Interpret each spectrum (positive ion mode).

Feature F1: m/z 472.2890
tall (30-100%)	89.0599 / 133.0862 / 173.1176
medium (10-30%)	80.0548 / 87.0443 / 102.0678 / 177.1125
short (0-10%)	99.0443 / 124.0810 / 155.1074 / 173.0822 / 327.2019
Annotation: Small ions: 173.1176 C9H17O3+, 173.0822 C9H9N4+, 89.0599 C4H9O2+, 87.0443 C4H7O2+. Tentative formulas, best first: C22H43NNaO8+, score 0.11. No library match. Elutes at 5.5 min.

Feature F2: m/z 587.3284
tall (30-100%)	89.0599 [C4H9O2+] / 133.0861 / 155.0705 [C8H11O3+] / 173.0812 [C8H13O4+] / 200.1285 / 570.3494
medium (10-30%)	87.0443 [C4H7O2+] / 111.0443 [C6H7O2+] / 139.0756 [C8H11O2+] / 156.1023 / 177.1125 / 183.1019 [C10H15O3+] / 201.1125 [C10H17O4+] / 217.1075 [C10H17O5+] / 245.1389 [C12H21O5+] / 261.1337 [C12H21O6+]
short (0-10%)	83.0858 [C6H11+] / 103.0391 [C4H7O3+] / 111.0806 [C7H11O+] / 129.0548 [C6H9O3+] / 289.1650 [C14H25O6+] / 305.1599 [C14H25O7+]
Annotation: Ion C26H51O14+, likely [M+H]+ of C26H50O14; structure open. Estimated probability 0.92. Elutes at 5.4 min.
Candidates for C26H50O14 [M+H]+, with the chance of each: O=C(CCCCC(=O)OCCOCCOCCOCCOCCO)OCCOCCOCCOCCOCCO (in silico), p=0.05; O=C(CCCCC(=O)OCCOCCOCCOCCOCCOCCO)OCCOCCOCCOCCO (in silico), p=0.04; O=C(O)CCCCC(=O)OCCOCCOCCOCCOCCOCCOCCOCCOCCOCCO, p=0.04; none of these, p=0.87

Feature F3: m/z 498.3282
tall (30-100%)	498.3284 [precursor]
medium (10-30%)	89.0600 [C4H9O2+] / 230.1756 [C12H24NO3+]
short (0-10%)	84.0446 [C4H6NO+] / 86.0604 [C4H8NO+] / 87.0443 [C4H7O2+] / 88.0759 [C4H10NO+] / 100.0759 [C5H10NO+] / 102.0917 / 104.0709 [C4H10NO2+] / 125.0002 / 128.0709 / 133.0862 / 177.1120 / 200.1650 [C11H22NO2+] / 214.1802 [C12H24NO2+] / 242.1753 [C13H24NO3+] / 244.1912 [C13H26NO3+] / 308.2071 [C14H30NO6+] / 342.2144 / 450.3070 [C22H44NO8+ (loss of CH4O2)] / 480.3224
Annotation: Tentative composition C23H48NO10+. Estimated probability 0.58. Elutes at 4.9 min.
Candidates for C23H47NO10 [M+H]+, with the chance of each: CC(C)(C)OC(=O)CCOCCOCCOCCOCCOCCOCCOCCOCCN, p=0.38; CCCOCCOCCOCCOCCOCCOCCOCCOCCOCCNC(C)=O, p=0.06; none of these, p=0.56

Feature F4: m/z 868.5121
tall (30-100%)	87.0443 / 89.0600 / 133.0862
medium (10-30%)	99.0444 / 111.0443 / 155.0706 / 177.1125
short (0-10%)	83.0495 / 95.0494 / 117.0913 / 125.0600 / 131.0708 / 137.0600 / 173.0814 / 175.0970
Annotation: Small ions: 155.0706 C8H11O3+, 131.0708 C6H11O3+, 111.0443 C6H7O2+, 99.0444 C5H7O2+, 89.0600 C4H9O2+, 87.0443 C4H7O2+. Formula: undetermined. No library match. Elutes at 5.2 min.

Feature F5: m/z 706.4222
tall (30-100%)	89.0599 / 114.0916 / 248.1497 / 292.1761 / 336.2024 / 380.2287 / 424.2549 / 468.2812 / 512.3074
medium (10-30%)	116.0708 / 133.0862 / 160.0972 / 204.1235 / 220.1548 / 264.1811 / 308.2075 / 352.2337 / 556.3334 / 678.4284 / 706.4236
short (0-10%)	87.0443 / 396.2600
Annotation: Losses from the precursor: CO to 678.4284. Tentative formulas, best first: C35H66NO9P2+, score 0.56; C31H64NO16+, score 0.41. The first would be C35H65NO9P2 as [M+H]+. Under C35H66NO9P2+: peaks explained: 678.4284 C34H66NO8P2+, 556.3334 C29H52NO5P2+, 512.3074 C27H48NO4P2+, 468.2812 C25H44NO3P2+, 308.2075 C14H30NO6+, 292.1761 C13H26NO6+, 264.1811 C12H26NO5+, 248.1497 C11H22NO5+, 220.1548 C10H22NO4+, 204.1235 C9H18NO4+, 160.0972 C7H14NO3+, 116.0708 C5H10NO2+, 114.0916 C6H12NO+, 87.0443 C4H7O2+. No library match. Elutes at 4.7 min.

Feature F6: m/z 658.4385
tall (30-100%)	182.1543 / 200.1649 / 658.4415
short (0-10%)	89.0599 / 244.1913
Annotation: Tentative formulas, best first: C31H64NO13+, score 0.90. Under C31H64NO13+: fragment formulas: 200.1649 C11H22NO2+, 182.1543 C11H20NO+, 89.0599 C4H9O2+. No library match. Elutes at 5.3 min.

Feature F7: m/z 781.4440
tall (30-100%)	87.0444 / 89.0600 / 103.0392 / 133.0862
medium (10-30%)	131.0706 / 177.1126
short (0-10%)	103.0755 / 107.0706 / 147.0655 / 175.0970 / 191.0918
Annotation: Small ions: 147.0655 C6H11O4+, 131.0706 C6H11O3+, 103.0392 C4H7O3+, 89.0600 C4H9O2+, 87.0444 C4H7O2+. Formula: undetermined. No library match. Elutes at 5.2 min.

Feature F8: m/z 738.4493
tall (30-100%)	87.0443 [C4H7O2+] / 89.0599 [C4H9O2+] / 103.0392 [C4H7O3+] / 133.0862
medium (10-30%)	131.0705 [C6H11O3+] / 177.1125 / 738.4506 [precursor]
short (0-10%)	103.0755 / 107.0705 / 121.0861 / 147.0655 [C6H11O4+] / 163.0968 / 175.0969 [C8H15O4+] / 191.0918 [C8H15O5+] / 207.1233 / 235.1181 [C10H19O6+] / 693.3909
Annotation: Ion C32H68NO17+, likely [M+NH4]+ of C32H64O17; structure open. Estimated probability 0.85. Elutes at 4.9 min.
Candidates for C32H64O17 [M+NH4]+, with the chance of each: CC(C)(C)OC(=O)COCCOCCOCCOCCOCCOCCOCCOCCOCCOCCOCCOCCOCCOO (in silico), p=0.07; CC(=O)OCCOCCOCCOCCOCCOCCOCCOCCOCCOCCOCCOCCOCCOCCOCCO, p=0.04; none of these, p=0.89

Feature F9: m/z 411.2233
tall (30-100%)	155.0706 [C8H11O3+] / 173.0813 [C8H13O4+]
medium (10-30%)	89.0600 [C4H9O2+] / 111.0443 [C6H7O2+] / 133.0862 / 217.1073 [C10H17O5+] / 261.1338 [C12H21O6+]
short (0-10%)	83.0495 [C5H7O+] / 87.0443 [C4H7O2+] / 101.0599 [C5H9O2+] / 129.0549 [C6H9O3+] / 137.0964 [C9H13O+] / 177.1126 / 181.1225 / 283.1753 [C12H27O7+] / 305.1622 / 393.2115
Annotation: [M+H]+ of C18H34O10; a weak lead is O=C(O)CCCCC(=O)OCCOCCOCCOCCOCCOCCO or something close to it. Estimated probability 0.51. Elutes at 4.8 min.
Candidates for C18H34O10 [M+H]+, with the chance of each: O=C(O)CCCCC(=O)OCCOCCOCCOCCOCCOCCO, p=0.37; bis[2-[2-(2-hydroxyethoxy)ethoxy]ethyl] hexanedioate, O=C(CCCCC(=O)OCCOCCOCCO)OCCOCCOCCO, p=0.14; none of these, p=0.49

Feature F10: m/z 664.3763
tall (30-100%)	87.0443 [C4H7O2+] / 89.0599 [C4H9O2+] / 133.0862 / 145.0499 [C6H9O4+] / 145.0863 [C7H13O3+]
medium (10-30%)	99.0443 [C5H7O2+] / 101.0599 [C5H9O2+] / 177.1125 / 189.0761 [C8H13O5+] / 233.1023 [C10H17O6+]
short (0-10%)	101.0236 / 103.0393 / 113.0599 / 117.0911 / 131.0706 [C6H11O3+] / 175.0968 [C8H15O4+] / 189.1123 [C9H17O4+] / 277.1289 [C12H21O7+]
Annotation: Ion C28H58NO16+, likely [M+NH4]+ of C28H54O16; structure open. A better scan would help confirm this. Estimated probability 0.79. Elutes at 5.1 min.
Candidates for C28H54O16 [M+NH4]+, with the chance of each: COC(=O)CCOCCOCCOCCOCCOCCOCCOCCOCCOCCOCCOCCOCC(=O)O, p=0.17; CC(=O)OCCOCCOCCOCCOCCOCCOCCOCCOCCOCCOCCOCCOCC(=O)O, p=0.08; COC(=O)COCCOCCOCCOCCOCCOCCOCCOCCOCCOCCOCCOCC(=O)OC, p=0.06; none of these, p=0.69

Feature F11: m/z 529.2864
tall (30-100%)	89.0600 [C4H9O2+] / 99.0443 [C5H7O2+] / 133.0862 / 159.0656 [C7H11O4+]
medium (10-30%)	87.0444 [C4H7O2+] / 115.0394 [C5H7O3+] / 125.0001 / 177.1126 / 203.0918 [C9H15O5+] / 247.1184 [C11H19O6+] / 291.1445 [C13H23O7+]
short (0-10%)	129.0432 / 141.0548 [C7H9O3+] / 151.0567 / 167.0708 / 169.0263 / 173.0696 / 335.1710 [C15H27O8+]
Annotation: Tentative composition C23H45O13+. Another ion of the same compound would help confirm this. Estimated probability 0.53. Elutes at 4.9 min.

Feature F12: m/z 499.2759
tall (30-100%)	89.0599 [C4H9O2+] / 155.0705 [C8H11O3+] / 173.0812 [C8H13O4+]
medium (10-30%)	111.0443 [C6H7O2+] / 133.0862 / 217.1075 [C10H17O5+] / 261.1338 [C12H21O6+]
short (0-10%)	83.0494 [C5H7O+] / 87.0443 / 101.0599 [C5H9O2+] / 129.0548 [C6H9O3+] / 137.0600 / 177.1124 / 200.1284 / 305.1601 [C14H25O7+]
Annotation: [M+H]+ of C22H42O12; a weak lead is O=C(O)CCCCC(=O)OCCOCCOCCOCCOCCOCCOCCOCCO or something close to it. Estimated probability 0.51. Elutes at 5.1 min.
Candidates for C22H42O12 [M+H]+, with the chance of each: O=C(O)CCCCC(=O)OCCOCCOCCOCCOCCOCCOCCOCCO, p=0.40; O=C(CCCCC(=O)OCCOCCOCCOCCO)OCCOCCOCCOCCO, p=0.04; none of these, p=0.56

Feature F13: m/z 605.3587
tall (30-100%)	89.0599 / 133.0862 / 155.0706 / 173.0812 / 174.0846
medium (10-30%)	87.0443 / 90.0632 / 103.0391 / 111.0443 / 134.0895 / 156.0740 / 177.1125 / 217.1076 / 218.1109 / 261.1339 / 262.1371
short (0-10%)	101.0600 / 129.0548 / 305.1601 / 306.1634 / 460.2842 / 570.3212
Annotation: Ion C26H54NO14+, likely [M+NH4]+ of C26H50O14; structure open. What was isolated is the M+1 isotope of that ion. Estimated probability 0.92. Elutes at 5.4 min.

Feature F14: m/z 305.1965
tall (30-100%)	83.0858 [C6H11+] / 111.0807 [C7H11O+] / 155.1070 [C9H15O2+]
medium (10-30%)	89.0600 [C4H9O2+] / 99.0443 [C5H7O2+] / 129.0913 [C7H13O2+] / 173.1178 [C9H17O3+] / 217.1437 [C11H21O4+ (loss of C4H8O2)]
short (0-10%)	87.0442 / 93.0701 [C7H9+] / 95.0856 / 133.0861 / 136.0761 / 168.1022 / 287.1337 / 305.1945 [precursor]
Annotation: Ion C15H29O6+, likely [M+H]+ of C15H28O6; structure open. Estimated probability 0.76. Elutes at 5.2 min.

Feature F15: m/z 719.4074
tall (30-100%)	87.0443 [C4H7O2+] / 89.0599 [C4H9O2+] / 133.0862
medium (10-30%)	99.0443 [C5H7O2+] / 111.0443 [C6H7O2+] / 155.0706 [C8H11O3+] / 177.1125
short (0-10%)	83.0494 [C5H7O+] / 95.0493 / 107.0705 / 117.0912 / 125.0600 [C7H9O2+] / 129.0549 [C6H9O3+] / 131.0706 [C6H11O3+] / 137.0600 [C8H9O2+] / 173.0814 [C8H13O4+] / 199.0969
Annotation: Tentative composition C32H63O17+. Another ion of the same compound would help confirm this. Estimated probability 0.86. Elutes at 4.8 min.

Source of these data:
Source given for the study: environmental samples
Instrument: Q Exactive
Preparation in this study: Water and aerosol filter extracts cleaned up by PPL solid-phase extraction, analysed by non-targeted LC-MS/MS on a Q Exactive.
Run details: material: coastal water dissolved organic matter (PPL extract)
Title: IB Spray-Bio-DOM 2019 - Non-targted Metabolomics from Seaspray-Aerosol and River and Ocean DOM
